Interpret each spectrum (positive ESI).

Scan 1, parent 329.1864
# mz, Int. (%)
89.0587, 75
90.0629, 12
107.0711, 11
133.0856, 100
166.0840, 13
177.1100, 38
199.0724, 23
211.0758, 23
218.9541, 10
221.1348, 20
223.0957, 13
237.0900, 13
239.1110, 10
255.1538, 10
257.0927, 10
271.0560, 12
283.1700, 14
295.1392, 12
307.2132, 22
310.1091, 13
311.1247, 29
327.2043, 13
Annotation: Ion formula probably C19H25N2O3+. A better scan would help confirm this. tR 3.0 min.

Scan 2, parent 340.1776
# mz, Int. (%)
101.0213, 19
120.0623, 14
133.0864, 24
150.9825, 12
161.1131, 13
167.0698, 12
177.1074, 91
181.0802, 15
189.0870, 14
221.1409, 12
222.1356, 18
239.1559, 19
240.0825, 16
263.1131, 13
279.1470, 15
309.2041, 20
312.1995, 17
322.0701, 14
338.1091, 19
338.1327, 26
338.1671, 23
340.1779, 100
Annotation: Ion formula probably C14H30NO6S+. A better scan would help confirm this. tR 3.0 min.

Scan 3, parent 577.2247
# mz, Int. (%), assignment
118.0614, 4, 
120.0850, 5, 
189.0946, 6, 
201.0703, 4, C16H9+
224.9285, 3, 
229.1187, 4, C13H18NaO2+
247.1288, 4, C13H20NaO3+
252.1634, 4, 
258.9655, 4, 
279.1065, 3, 
291.1164, 3, 
313.0914, 4, 
327.0657, 3, C12H16NaO9+
328.1543, 3, 
353.1995, 4, 
393.1490, 4, C18H26NaO8+
409.1869, 3, C21H29O8+
437.2262, 4, C25H34NaO5+
509.2895, 4, 
511.2748, 4, 
575.2103, 4, 
577.2258, 100, C27H38NaO12+ precursor
Annotation: Ion formula probably C27H38NaO12+. A better scan would help confirm this. tR 3.0 min.
Possible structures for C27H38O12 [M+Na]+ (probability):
27% Ssioriside, COc1cc(CC(CO)C(COC2OCC(O)C(O)C2O)Cc2cc(OC)c(O)c(OC)c2)cc(OC)c1O
73% other

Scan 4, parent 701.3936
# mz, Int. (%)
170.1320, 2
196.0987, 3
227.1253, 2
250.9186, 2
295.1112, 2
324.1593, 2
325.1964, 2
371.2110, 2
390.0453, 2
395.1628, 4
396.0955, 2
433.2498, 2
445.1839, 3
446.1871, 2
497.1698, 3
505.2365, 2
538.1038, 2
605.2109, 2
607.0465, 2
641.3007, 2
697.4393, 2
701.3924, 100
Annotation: Ion formula probably C30H62NaO16+. This ion alone may not settle the call. tR 3.0 min.

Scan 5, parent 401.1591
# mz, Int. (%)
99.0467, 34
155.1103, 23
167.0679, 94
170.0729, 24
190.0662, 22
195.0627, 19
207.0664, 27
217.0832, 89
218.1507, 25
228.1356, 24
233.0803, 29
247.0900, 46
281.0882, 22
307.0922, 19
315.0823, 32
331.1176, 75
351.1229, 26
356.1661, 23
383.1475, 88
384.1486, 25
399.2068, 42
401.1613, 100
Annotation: The ion is C22H25O7+. Much of the strong signal is not assigned to this ion. tR 3.0 min.

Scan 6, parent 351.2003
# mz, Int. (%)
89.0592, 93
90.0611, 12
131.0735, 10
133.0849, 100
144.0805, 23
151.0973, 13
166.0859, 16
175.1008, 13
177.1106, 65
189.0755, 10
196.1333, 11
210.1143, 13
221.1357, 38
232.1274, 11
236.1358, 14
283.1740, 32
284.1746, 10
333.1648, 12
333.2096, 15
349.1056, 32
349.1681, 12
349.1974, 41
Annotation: By mass alone: 144.0805 C10H10N+, 89.0592 C4H9O2+. Often a marker: 89.0592 (polyethylene glycol unit); isomers are possible. tR 3.1 min.

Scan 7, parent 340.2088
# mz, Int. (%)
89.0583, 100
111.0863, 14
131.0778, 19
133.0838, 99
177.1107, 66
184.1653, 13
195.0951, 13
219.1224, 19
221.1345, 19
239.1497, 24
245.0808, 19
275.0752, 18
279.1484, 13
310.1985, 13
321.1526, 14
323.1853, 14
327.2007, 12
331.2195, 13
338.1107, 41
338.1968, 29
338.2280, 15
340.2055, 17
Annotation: Ion formula probably C18H30NO5+. A better scan would help confirm this. Much of the strong signal is not assigned to this ion. tR 3.1 min.

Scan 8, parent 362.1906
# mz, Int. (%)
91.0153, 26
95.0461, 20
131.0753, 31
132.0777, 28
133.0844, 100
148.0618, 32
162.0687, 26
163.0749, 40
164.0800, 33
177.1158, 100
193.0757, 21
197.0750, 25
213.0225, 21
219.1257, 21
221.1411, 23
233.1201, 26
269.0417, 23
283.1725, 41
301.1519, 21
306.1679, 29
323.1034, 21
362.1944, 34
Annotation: Ion formula probably C18H29NNaO5+. This ion alone may not settle the call. tR 3.1 min.

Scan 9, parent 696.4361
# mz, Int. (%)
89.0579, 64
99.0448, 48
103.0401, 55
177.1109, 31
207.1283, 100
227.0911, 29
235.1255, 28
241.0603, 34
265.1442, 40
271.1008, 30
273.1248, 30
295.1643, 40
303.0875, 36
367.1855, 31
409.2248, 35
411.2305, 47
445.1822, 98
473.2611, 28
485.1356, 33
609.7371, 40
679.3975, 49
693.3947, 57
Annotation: Ion formula probably C30H66NO16+. A better scan would help confirm this. tR 3.1 min.

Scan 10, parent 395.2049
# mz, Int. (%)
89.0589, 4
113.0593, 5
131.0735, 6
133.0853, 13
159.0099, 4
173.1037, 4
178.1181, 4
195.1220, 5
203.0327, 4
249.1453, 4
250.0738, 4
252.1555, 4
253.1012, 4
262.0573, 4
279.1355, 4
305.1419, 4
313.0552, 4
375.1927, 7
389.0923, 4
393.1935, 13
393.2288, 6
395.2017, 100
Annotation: Ion formula probably C19H32NaO7+. This ion alone may not settle the call. tR 3.1 min.

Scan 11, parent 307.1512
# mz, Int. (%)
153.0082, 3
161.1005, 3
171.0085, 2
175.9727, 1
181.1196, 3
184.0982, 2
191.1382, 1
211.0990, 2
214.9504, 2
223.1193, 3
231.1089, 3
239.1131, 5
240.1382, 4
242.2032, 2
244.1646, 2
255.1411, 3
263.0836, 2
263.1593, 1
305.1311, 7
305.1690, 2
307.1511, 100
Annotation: Ion formula probably C15H24NaO5+. A better scan would help confirm this. tR 3.1 min.

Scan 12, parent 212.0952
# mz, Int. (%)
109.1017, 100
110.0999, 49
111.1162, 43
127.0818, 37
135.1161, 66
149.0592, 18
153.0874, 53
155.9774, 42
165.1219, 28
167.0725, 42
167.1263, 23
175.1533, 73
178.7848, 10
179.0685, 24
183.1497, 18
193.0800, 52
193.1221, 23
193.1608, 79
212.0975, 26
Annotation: By mass alone: 109.1017 C8H13+. tR 3.1 min.

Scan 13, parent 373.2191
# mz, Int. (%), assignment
87.0454, 7, 
89.0586, 61, C4H9O2+
119.0891, 6, 
133.0867, 55, C6H13O3+
134.0891, 7, 
135.1160, 15, C10H15+
137.0566, 9, 
175.0975, 10, C8H15O4+
175.1473, 24, C13H19+
177.1125, 28, C8H17O4+
188.1065, 8, 
189.1104, 6, C9H17O4+
193.1541, 12, 
194.1617, 12, 
199.1286, 8, 
210.1108, 8, 
211.1686, 100, C13H23O2+
212.1693, 11, 
221.1391, 7, C10H21O5+
232.1323, 9, 
265.1632, 8, C12H25O6+
283.1747, 11, C12H27O7+ loss of C7H6
Annotation: Likely formula C19H32O7 ([M+H]+, ion C19H33O7+). A better scan would help confirm this. tR 3.1 min.

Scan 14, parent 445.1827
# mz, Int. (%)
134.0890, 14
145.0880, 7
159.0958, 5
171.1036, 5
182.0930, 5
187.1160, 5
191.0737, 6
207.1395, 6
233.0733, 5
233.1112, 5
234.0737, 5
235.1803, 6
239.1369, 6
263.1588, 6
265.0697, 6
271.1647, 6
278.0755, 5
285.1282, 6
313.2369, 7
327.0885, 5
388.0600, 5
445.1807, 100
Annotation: Ion formula probably C22H30NaO8+. A better scan would help confirm this. tR 3.1 min.

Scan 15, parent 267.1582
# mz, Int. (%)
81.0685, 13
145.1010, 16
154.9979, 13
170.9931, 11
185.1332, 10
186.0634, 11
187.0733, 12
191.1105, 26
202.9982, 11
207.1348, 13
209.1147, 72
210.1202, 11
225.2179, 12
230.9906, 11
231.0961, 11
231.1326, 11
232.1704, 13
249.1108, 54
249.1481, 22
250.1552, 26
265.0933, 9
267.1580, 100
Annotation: Likely formula C15H22O4 ([M+H]+, ion C15H23O4+). Much of the strong signal is not assigned to this ion. tR 3.1 min.

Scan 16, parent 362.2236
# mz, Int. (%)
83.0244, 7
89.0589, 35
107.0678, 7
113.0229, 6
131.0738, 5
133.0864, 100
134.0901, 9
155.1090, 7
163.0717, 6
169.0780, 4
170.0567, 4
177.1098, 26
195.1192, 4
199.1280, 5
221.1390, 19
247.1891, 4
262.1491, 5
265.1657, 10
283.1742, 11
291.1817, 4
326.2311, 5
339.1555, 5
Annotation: By mass alone: 113.0229 C5H5O3+, 89.0589 C4H9O2+, 83.0244 C3H3N2O+. Often a marker: 89.0589 (polyethylene glycol unit); isomers are possible. tR 3.1 min.

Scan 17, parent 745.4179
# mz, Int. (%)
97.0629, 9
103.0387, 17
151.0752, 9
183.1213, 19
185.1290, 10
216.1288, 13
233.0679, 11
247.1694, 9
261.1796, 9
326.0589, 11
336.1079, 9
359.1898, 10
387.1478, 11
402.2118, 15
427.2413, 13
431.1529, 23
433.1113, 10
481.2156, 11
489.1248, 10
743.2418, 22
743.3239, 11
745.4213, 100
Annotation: Ion formula probably C32H66NaO17+. This ion alone may not settle the call. tR 3.2 min.

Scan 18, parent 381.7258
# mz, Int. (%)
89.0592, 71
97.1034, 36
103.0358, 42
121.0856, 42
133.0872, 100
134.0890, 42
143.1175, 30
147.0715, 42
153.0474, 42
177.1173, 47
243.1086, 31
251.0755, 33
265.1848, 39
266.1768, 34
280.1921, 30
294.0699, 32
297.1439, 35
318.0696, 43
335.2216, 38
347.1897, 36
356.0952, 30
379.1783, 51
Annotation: By mass alone: 121.0856 C5H13O3+, 89.0592 C4H9O2+. Often a marker: 89.0592 (polyethylene glycol unit); isomers are possible. tR 3.2 min.

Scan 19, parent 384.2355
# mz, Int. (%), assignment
89.0583, 61, C4H9O2+
90.0583, 18, 
119.0643, 20, 
131.0694, 35, C6H11O3+
133.0857, 100, C6H13O3+
133.9820, 18, 
136.0779, 14, 
161.1257, 13, 
177.1123, 53, C8H17O4+
178.1141, 15, 
199.1290, 24, C9H20NaO3+
202.1069, 13, C9H16NO4+
207.1390, 14, C13H19O2+
209.1196, 15, 
243.1497, 13, 
245.2264, 22, 
255.1704, 13, 
281.0784, 13, 
284.1736, 13, 
361.2236, 16, 
382.1941, 20, 
382.2260, 39, 
Annotation: Ion formula probably C18H35NNaO6+. This ion alone may not settle the call. tR 3.2 min.

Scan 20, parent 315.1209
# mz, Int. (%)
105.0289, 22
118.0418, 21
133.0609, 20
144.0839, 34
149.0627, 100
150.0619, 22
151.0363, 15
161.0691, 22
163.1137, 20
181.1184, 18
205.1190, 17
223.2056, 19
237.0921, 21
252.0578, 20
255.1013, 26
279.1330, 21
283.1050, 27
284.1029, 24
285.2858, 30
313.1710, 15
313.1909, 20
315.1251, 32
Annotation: The ion is C18H19O5+. A better scan would help confirm this. Much of the strong signal is not assigned to this ion. tR 3.2 min.

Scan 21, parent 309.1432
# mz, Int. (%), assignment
273.1239, 4, C15H17N2O3+ loss of 2 H2O
291.1346, 82, C15H19N2O4+ loss of H2O
292.1350, 11, 
307.1549, 3, 
309.1453, 100, C15H21N2O5+ precursor
Annotation: Likely formula C15H20N2O5 ([M+H]+, ion C15H21N2O5+). tR 3.2 min.

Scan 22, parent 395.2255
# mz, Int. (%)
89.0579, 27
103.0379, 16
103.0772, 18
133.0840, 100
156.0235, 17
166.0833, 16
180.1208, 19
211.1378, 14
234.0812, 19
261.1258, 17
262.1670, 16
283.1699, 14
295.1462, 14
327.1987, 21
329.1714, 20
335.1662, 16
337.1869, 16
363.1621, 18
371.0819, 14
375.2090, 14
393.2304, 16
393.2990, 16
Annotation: Ion formula probably C18H35O9+. A better scan would help confirm this. Much of the strong signal is not assigned to this ion. tR 3.2 min.

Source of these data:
Sample origin: Homo sapiens
Acquired on: maXis
Preparation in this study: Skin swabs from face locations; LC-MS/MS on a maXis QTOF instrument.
This injection: time: end of washout, week 4; treatment: no cleanser (washout, water only); material: facial skin swab
Data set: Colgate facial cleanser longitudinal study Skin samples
Tags: Facial cleanser, skin, temporal
MassIVE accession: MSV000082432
